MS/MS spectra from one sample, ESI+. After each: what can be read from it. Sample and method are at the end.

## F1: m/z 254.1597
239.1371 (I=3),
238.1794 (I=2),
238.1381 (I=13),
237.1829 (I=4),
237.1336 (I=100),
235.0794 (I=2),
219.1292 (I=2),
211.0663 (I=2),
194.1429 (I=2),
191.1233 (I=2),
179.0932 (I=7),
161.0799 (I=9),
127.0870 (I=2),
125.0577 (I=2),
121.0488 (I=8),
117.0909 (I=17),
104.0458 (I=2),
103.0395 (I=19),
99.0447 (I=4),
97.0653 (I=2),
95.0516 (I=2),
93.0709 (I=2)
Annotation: Best ion formula, uncertain: C10H24NO6+. This ion alone may not settle the call. tR 2.3 min.
Assigned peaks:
- 103.0395 C4H7O3+
- 117.0909 C6H13O2+
- 121.0488 C4H9O4+
- 161.0799 C7H13O4+ loss of C3H11NO2
- 237.1336 C10H21O6+ loss of NH3

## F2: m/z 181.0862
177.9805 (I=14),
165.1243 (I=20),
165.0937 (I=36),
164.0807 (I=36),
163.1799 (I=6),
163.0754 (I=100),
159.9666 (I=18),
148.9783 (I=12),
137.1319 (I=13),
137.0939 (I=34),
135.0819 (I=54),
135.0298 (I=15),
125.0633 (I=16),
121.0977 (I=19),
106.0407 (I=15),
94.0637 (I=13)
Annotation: Neutral losses: H2O to 163.0754, CH2O2 to 135.0819. tR 2.3 min.

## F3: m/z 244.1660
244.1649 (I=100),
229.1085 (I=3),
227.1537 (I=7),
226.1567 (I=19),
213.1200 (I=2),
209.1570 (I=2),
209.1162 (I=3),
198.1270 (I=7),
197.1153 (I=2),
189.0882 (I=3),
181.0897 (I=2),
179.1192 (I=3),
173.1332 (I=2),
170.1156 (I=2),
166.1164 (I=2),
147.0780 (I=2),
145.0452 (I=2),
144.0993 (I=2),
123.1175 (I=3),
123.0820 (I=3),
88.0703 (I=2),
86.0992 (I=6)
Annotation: Neutral losses: H2O to 226.1567. Fragments with one fitting formula: 123.1175 C9H15+. tR 2.3 min.

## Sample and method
Acquired on: maXis
Run type: blank
Project: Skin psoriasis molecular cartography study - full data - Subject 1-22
